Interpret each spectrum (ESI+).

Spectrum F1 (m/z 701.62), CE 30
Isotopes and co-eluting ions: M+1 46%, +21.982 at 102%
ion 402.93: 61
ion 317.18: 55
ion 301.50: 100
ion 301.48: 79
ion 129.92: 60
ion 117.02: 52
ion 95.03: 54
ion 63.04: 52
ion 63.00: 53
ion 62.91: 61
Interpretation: Best ion formula, uncertain: C42H82N2NaO4+. Another ion of the same compound would help confirm this. Observed at 24.9 min.

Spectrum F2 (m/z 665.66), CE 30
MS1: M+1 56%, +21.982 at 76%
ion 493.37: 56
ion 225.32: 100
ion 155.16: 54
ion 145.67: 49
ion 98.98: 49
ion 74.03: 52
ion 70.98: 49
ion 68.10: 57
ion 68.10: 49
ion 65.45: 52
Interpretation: Best ion formula, uncertain: C42H85N2O3+. This scan alone may not settle the call. Observed at 24.9 min.

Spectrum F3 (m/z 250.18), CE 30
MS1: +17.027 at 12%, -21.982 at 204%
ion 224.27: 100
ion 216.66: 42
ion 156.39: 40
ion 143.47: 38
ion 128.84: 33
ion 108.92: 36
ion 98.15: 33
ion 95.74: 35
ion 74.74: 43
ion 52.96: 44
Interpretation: Ion formula C13H25NNaO2+; adduct and structure open. Another ion of the same compound would help confirm this. Observed at 24.9 min.

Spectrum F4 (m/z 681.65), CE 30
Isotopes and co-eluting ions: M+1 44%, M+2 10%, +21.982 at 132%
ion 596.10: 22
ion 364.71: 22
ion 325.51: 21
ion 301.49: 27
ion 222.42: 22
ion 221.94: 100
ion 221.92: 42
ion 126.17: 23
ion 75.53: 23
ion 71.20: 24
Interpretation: Ion formula C42H85N2O4+; adduct and structure open. This scan alone may not settle the call. Observed at 24.9 min.

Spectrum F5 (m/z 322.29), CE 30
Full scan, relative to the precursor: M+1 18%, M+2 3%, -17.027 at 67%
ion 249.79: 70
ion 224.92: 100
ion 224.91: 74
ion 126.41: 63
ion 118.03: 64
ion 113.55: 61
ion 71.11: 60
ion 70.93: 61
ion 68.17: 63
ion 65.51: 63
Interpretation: Ion formula C17H40NO4+; adduct and structure open. This scan alone may not settle the call. Observed at 25.0 min.

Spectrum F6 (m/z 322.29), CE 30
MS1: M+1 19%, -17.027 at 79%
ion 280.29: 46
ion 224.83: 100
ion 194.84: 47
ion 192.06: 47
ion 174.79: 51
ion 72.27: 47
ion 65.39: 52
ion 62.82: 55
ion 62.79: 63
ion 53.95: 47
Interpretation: Ion formula C17H40NO4+; adduct and structure open. This scan alone may not settle the call. Observed at 24.9 min.

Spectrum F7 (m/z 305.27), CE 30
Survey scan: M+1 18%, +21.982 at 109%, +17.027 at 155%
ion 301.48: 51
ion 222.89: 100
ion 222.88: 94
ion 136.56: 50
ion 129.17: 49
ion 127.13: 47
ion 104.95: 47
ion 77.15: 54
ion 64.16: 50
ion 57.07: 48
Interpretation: Ion formula C17H37O4+; adduct and structure open. This scan alone may not settle the call. Observed at 25.0 min.

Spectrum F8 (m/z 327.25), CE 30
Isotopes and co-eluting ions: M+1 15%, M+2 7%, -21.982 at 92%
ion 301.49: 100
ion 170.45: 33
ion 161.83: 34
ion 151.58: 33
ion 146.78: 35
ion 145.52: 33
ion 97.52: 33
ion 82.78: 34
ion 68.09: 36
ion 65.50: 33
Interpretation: Ion formula C17H36NaO4+; adduct and structure open. Another ion of the same compound would help confirm this. Observed at 25.0 min.

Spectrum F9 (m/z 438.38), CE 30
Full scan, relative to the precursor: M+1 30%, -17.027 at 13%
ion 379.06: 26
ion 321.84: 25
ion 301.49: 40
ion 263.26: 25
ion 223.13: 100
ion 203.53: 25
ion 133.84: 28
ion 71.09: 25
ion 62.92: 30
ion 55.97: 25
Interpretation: Ion formula C23H52NO6+; adduct and structure open. This scan alone may not settle the call. Observed at 24.9 min.

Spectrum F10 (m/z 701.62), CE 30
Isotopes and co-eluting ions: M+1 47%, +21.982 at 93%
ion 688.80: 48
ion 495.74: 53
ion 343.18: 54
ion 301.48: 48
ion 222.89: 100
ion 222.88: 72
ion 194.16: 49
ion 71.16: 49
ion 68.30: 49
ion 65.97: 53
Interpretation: Ion formula C42H82N2NaO4+; adduct and structure open. Another ion of the same compound would help confirm this. Observed at 24.9 min.

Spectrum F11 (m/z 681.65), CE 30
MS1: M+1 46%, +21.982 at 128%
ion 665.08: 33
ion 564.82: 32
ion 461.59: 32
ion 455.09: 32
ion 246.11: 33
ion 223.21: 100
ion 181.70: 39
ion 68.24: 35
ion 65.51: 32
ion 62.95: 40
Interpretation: Ion formula C42H85N2O4+; adduct and structure open. This scan alone may not settle the call. Observed at 25.0 min.

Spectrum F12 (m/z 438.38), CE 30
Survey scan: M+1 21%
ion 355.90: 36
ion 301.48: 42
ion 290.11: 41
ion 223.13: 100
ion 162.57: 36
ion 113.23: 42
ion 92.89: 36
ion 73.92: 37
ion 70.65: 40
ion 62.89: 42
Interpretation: Ion formula C23H52NO6+; adduct and structure open. This scan alone may not settle the call. Observed at 24.8 min.

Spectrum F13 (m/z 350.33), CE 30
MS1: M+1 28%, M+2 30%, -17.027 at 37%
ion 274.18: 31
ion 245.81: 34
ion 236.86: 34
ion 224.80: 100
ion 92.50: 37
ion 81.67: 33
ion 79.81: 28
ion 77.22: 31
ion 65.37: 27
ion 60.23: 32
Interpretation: Ion formula C19H44NO4+; adduct and structure open. This scan alone may not settle the call. Observed at 24.9 min.

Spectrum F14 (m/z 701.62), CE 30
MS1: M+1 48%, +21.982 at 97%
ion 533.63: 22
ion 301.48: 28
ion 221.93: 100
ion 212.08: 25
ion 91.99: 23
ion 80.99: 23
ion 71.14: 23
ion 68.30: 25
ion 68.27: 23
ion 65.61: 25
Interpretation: Ion formula C42H82N2NaO4+; adduct and structure open. Another ion of the same compound would help confirm this. Observed at 24.8 min.

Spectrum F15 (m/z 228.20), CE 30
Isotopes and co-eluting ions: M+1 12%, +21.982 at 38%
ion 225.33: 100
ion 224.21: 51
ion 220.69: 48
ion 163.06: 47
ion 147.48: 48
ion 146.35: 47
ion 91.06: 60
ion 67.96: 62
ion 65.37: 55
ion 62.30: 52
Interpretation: Ion formula C13H26NO2+; adduct and structure open. This scan alone may not settle the call. Observed at 24.9 min.

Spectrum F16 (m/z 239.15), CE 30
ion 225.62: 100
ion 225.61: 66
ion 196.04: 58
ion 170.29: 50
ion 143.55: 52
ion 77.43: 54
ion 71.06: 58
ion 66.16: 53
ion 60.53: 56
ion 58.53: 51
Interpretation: Ion formula C10H23O6+; adduct and structure open. This scan alone may not settle the call. The spectrum may be mixed. Observed at 24.8 min.

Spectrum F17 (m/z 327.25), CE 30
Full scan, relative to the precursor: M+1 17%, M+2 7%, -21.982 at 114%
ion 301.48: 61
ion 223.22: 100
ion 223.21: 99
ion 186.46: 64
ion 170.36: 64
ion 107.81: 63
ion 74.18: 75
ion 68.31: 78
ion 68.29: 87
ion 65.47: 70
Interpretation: Ion formula C17H36NaO4+; adduct and structure open. Another ion of the same compound would help confirm this. Observed at 24.9 min.

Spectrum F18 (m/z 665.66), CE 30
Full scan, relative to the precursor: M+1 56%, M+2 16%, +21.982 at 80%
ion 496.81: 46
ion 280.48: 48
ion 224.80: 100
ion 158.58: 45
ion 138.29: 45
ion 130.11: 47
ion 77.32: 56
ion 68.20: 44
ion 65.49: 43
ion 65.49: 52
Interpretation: Best ion formula, uncertain: C42H85N2O3+. This scan alone may not settle the call. Observed at 24.8 min.

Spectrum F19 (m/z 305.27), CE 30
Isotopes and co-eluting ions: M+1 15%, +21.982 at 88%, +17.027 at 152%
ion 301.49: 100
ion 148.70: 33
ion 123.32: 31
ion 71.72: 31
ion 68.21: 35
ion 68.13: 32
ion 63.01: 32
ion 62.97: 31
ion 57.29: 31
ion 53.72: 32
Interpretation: Ion formula C17H37O4+; adduct and structure open. This scan alone may not settle the call. Observed at 24.9 min.

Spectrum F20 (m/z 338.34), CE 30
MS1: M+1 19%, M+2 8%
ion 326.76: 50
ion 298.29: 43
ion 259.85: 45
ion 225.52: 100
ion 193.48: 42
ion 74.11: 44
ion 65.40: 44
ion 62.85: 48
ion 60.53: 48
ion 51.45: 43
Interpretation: Ion formula C22H44NO+; adduct and structure open. This scan alone may not settle the call. Observed at 24.9 min.

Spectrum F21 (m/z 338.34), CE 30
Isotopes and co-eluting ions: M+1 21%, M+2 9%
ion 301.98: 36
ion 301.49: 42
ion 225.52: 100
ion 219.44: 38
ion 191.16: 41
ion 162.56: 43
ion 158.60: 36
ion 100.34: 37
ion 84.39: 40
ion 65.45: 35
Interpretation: Ion formula C22H44NO+; adduct and structure open. This scan alone may not settle the call. Observed at 24.8 min.

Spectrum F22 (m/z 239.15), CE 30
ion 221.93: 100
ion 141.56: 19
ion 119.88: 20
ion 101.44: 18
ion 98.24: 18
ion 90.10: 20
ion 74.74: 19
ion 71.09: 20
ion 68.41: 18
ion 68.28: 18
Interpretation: Ion formula C10H23O6+; adduct and structure open. This scan alone may not settle the call. The spectrum may be mixed. Observed at 25.0 min.

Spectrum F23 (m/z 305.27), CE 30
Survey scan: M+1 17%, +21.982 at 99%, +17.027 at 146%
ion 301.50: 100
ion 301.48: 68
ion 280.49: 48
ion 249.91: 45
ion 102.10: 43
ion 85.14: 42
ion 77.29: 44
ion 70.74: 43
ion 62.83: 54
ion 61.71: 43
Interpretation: Ion formula C17H37O4+; adduct and structure open. This scan alone may not settle the call. Observed at 24.8 min.

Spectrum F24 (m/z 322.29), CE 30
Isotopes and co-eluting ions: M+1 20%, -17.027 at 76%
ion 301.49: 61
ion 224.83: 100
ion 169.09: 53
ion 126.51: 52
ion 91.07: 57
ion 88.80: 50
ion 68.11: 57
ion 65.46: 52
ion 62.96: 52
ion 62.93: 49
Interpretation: Best ion formula, uncertain: C17H40NO4+. This scan alone may not settle the call. Observed at 24.8 min.

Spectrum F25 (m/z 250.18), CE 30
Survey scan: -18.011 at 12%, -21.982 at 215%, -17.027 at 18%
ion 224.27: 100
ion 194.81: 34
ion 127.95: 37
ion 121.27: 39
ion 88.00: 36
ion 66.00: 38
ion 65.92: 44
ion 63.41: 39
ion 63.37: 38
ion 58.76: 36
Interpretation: Ion formula C13H25NNaO2+; adduct and structure open. Another ion of the same compound would help confirm this. Observed at 24.8 min.

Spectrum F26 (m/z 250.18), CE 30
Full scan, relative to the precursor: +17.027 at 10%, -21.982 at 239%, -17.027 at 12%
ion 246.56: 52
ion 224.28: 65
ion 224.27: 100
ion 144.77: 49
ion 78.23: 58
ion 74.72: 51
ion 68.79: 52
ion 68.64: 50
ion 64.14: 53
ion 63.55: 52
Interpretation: Ion formula C13H25NNaO2+; adduct and structure open. Another ion of the same compound would help confirm this. Observed at 25.0 min.

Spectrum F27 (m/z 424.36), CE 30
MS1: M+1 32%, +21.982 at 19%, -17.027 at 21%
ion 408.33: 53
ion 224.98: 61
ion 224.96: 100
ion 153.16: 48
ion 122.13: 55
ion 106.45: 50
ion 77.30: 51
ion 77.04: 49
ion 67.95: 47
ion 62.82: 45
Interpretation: Ion formula C22H50NO6+; adduct and structure open. This scan alone may not settle the call. Observed at 24.8 min.

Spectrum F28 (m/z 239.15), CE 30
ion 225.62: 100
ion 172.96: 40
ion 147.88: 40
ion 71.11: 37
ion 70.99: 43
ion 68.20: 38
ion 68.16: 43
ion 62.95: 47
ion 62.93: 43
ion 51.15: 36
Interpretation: Ion formula C10H23O6+; adduct and structure open. This scan alone may not settle the call. The spectrum may be mixed. Observed at 24.9 min.

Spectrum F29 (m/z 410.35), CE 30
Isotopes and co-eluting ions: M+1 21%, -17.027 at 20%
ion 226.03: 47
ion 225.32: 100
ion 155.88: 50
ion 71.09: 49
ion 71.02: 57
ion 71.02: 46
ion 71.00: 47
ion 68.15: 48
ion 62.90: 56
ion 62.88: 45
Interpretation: Best ion formula, uncertain: C21H48NO6+. The call may need more than this one scan. Observed at 24.9 min.

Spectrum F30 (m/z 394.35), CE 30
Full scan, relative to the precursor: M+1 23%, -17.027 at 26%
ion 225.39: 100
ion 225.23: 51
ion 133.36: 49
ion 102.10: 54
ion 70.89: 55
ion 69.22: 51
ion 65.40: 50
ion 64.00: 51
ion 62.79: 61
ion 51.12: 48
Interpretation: Ion formula C21H48NO5+; adduct and structure open. This scan alone may not settle the call. Observed at 24.9 min.

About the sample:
Mass spectrometer: Thermo Q Exactive HF-X Orbitrap
This injection: run type: pooled QC; method: reversed phase C30, polarity switching; sec fraction: QC Pool; chromatography: Reversed phase; Thermo Accucore C30 (150 x 2.1 mm, 2.6 µm); material: Blood (plasma); sample source: Plasma VLDL Fraction
Data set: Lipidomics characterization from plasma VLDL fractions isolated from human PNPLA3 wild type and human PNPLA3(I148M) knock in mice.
